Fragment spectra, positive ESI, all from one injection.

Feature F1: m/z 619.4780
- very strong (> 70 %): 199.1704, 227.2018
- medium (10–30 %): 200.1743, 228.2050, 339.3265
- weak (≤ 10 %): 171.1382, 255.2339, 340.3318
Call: Ion formula probably C34H67O9+. Another ion of the same compound would help confirm this. (p = 0.66). RT = 441 s

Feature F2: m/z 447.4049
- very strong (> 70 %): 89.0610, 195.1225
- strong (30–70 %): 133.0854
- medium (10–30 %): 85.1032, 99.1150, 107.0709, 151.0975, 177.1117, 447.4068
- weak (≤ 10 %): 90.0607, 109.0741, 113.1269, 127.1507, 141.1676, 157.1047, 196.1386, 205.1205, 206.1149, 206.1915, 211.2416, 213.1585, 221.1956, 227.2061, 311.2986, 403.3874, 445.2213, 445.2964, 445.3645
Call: Fragment formulas: 151.0975 C6H15O4+, 107.0709 C4H11O3+. C26H55O5+; most likely C26H54O5 as [M+H]+. No structure assigned. RT = 442 s

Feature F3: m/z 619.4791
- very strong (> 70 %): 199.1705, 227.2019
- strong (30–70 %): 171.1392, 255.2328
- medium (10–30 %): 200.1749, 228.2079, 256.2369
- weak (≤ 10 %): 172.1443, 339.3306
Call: Fragments: 227.2019 C14H27O2+, 199.1705 C12H23O2+, 171.1392 C10H19O2+. [M+H]+ of C34H66O9; probably CCCCCCCCCCCC(=O)OCCOCCOCCOCCOCCOCCOC(=O)CCCCCCCCC or a near isomer. (p = 0.77). RT = 444 s

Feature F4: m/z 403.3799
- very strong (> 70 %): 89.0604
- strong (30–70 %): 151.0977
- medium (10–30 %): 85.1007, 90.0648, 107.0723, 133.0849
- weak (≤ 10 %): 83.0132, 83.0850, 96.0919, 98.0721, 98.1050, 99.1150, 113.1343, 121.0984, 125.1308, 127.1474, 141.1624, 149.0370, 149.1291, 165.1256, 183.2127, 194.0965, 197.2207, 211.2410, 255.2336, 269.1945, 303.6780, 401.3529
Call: C24H51O4+; most likely C24H50O4 as [M+H]+. No structure assigned. This scan alone may not settle the call. (p = 0.82). RT = 446 s.
Structure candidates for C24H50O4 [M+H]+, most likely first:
- 2-[2-(2-octadecoxyethoxy)ethoxy]ethanol, CCCCCCCCCCCCCCCCCCOCCOCCOCCO, p=0.31
- none of these, p=0.69

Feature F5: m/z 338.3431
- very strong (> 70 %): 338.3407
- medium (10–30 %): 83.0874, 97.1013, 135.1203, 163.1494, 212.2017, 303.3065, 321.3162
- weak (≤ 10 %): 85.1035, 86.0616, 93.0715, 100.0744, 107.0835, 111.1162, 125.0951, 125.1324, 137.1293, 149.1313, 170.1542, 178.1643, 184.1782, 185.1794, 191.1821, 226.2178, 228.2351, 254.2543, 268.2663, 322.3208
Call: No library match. Tentative formulas, best first: C22H44NO+ (46% of fragment height). If right, neutral C22H43NO, [M+H]+. Precursor loses H2O + NH3 to 303.3065. By mass alone: 125.1324 C9H17+, 97.1013 C7H13+. RT = 446 s

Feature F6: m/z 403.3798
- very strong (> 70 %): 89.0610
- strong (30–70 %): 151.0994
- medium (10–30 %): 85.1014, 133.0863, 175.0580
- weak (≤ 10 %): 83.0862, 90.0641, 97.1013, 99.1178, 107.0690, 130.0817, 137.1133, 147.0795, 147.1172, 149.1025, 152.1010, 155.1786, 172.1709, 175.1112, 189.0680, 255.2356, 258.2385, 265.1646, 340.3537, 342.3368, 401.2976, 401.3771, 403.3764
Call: C24H51O4+; most likely C24H50O4 as [M+H]+. No structure assigned. This scan alone may not settle the call. (p = 0.76). RT = 449 s.
Structure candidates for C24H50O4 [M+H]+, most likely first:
- 2-[2-(2-octadecoxyethoxy)ethoxy]ethanol, CCCCCCCCCCCCCCCCCCOCCOCCOCCO, p=0.31
- none of these, p=0.69

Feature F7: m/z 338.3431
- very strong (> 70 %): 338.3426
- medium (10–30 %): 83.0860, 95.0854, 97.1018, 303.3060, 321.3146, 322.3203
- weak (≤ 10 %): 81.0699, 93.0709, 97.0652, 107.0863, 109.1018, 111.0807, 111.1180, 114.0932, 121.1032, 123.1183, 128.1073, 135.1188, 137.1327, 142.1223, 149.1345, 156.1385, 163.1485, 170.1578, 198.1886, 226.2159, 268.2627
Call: Assigned ions: 303.3060 C22H39+, 95.0854 C7H11+, 83.0860 C6H11+. Ion formula C22H44NO+; adduct and structure open. (p = 1.00). RT = 450 s

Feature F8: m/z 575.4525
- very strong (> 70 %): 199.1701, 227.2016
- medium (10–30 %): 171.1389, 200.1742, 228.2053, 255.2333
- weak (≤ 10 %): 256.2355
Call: Assigned ions: 255.2333 C16H31O2+, 227.2016 C14H27O2+, 199.1701 C12H23O2+. [M+H]+ of C32H62O8; probably CCCCCCCCCCCC(=O)OCCOCCOCCOCCOCCOC(=O)CCCCCCCCC or a near isomer. Class: Glycerolipids. (p = 0.71). RT = 451 s.
Structure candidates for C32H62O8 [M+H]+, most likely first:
- CCCCCCCCCCCC(=O)OCCOCCOCCOCCOCCOC(=O)CCCCCCCCC, p=0.71
- none of these, p=0.29

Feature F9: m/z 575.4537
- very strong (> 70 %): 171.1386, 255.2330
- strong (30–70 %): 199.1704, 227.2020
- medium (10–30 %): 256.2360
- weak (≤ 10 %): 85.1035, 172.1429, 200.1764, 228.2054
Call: Assigned ions: 255.2330 C16H31O2+, 227.2020 C14H27O2+, 199.1704 C12H23O2+, 171.1386 C10H19O2+. [M+H]+ of C32H62O8; a weak lead is CCCCCCCCCCCC(=O)OCCOCCOCCOCCOCCOC(=O)CCCCCCCCC or something close to it. (p = 0.68). RT = 453 s.
Structure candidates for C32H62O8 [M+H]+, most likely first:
- CCCCCCCCCCCC(=O)OCCOCCOCCOCCOCCOC(=O)CCCCCCCCC, p=0.68
- none of these, p=0.32

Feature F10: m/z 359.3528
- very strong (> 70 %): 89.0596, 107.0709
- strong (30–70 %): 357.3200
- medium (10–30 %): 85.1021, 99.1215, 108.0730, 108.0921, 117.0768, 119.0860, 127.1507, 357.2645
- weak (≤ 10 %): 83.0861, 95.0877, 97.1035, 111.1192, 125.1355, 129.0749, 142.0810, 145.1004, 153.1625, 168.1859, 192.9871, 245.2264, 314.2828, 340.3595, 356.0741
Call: C22H47O3+; most likely C22H46O3 as [M+H]+. No structure assigned. This scan alone may not settle the call. (p = 0.88). RT = 455 s.
Structure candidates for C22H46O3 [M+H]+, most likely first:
- 2-(2-octadecoxyethoxy)ethanol, CCCCCCCCCCCCCCCCCCOCCOCCO, p=0.39
- 2-[2-(16-methylheptadecoxy)ethoxy]ethanol, CC(C)CCCCCCCCCCCCCCCOCCOCCO, p=0.04
- none of these, p=0.57

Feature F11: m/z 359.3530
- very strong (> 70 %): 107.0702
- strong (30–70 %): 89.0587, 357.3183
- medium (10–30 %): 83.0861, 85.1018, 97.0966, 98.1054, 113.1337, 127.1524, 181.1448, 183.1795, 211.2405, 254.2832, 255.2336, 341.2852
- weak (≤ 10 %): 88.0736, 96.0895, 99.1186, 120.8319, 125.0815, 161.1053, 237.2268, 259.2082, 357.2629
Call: Ion formula probably C22H47O3+. This scan alone may not settle the call. RT = 457 s

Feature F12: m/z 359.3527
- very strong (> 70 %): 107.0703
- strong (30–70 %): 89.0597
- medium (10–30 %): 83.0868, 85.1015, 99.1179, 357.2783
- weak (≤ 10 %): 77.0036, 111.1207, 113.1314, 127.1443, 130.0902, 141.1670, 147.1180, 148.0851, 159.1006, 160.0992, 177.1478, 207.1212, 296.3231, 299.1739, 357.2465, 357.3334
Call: C22H47O3+; most likely C22H46O3 as [M+H]+. No structure assigned. This scan alone may not settle the call. (p = 0.83). RT = 458 s.
Structure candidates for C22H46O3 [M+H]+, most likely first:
- 2-(2-octadecoxyethoxy)ethanol, CCCCCCCCCCCCCCCCCCOCCOCCO, p=0.39
- 2-[2-(16-methylheptadecoxy)ethoxy]ethanol, CC(C)CCCCCCCCCCCCCCCOCCOCCO, p=0.04
- none of these, p=0.57

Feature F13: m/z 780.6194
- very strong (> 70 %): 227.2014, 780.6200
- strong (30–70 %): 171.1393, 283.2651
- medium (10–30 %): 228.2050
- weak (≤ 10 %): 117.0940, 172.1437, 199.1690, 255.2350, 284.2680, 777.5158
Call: Assigned ions: 283.2651 C18H35O2+, 227.2014 C14H27O2+. Ion formula probably C42H86NO11+. (p = 0.57). RT = 459 s.
Structure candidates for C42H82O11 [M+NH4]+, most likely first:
- CCCCCCCCCCCCCC(=O)OCCOCCOCCOCCOCCOCCOCCOCCOC(=O)CCCCCCCCCCC (in silico), p=0.14
- none of these, p=0.86

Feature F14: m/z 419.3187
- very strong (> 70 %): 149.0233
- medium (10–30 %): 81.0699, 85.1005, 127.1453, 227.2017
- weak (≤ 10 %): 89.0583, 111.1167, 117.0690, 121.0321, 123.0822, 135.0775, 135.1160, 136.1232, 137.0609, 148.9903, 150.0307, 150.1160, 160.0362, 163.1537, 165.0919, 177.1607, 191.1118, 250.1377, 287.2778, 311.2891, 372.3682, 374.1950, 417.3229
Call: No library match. Tentative formulas, best first: C23H47O4S+ (53% of fragment height). By mass alone: 111.1167 C8H15+, 81.0699 C6H9+. RT = 478 s

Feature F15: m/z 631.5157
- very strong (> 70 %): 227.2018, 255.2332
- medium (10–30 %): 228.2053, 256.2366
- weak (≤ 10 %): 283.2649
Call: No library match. Tentative formulas, best first: C36H71O8+ (73% of fragment height). RT = 509 s

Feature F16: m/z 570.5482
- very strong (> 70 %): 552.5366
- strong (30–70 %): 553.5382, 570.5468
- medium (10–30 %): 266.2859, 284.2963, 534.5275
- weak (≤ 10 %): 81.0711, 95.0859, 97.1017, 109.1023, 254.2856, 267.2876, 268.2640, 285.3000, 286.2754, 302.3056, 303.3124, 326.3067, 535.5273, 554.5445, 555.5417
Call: Main product ions: 552.5366 C35H70NO3+, 284.2963 C18H38NO+. A weak lead: Cer 35:0;O3, C35H71NO4, [M+H]+. (p = 0.52). RT = 517 s

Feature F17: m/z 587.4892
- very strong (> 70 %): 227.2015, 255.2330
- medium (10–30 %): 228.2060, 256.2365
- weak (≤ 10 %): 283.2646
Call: Fragments: 255.2330 C16H31O2+, 227.2015 C14H27O2+. Ion formula probably C34H67O7+. (p = 0.90). RT = 518 s

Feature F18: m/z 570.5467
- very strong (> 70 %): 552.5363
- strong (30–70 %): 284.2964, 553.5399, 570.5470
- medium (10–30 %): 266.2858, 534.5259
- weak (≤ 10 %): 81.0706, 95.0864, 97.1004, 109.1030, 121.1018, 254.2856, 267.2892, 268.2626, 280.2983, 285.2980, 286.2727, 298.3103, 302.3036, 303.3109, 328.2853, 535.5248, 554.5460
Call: A weak lead: Cer 35:0;O3, C35H71NO4, [M+H]+. (p = 0.52). RT = 518 s

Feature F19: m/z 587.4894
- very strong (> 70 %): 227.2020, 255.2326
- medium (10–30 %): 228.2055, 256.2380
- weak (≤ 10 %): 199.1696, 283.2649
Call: Peaks explained: 283.2649 C18H35O2+, 255.2326 C16H31O2+, 227.2020 C14H27O2+. Ion formula probably C34H67O7+. (p = 0.90). RT = 518 s

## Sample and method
Source: Homo sapiens
Mass spectrometer: maXis
Extract: 90% ethanol-water
Material: feces (swab extract)
Project: AMG Veg 500 09222016
Keywords: fecal, American Gut, plant eaters
Accession: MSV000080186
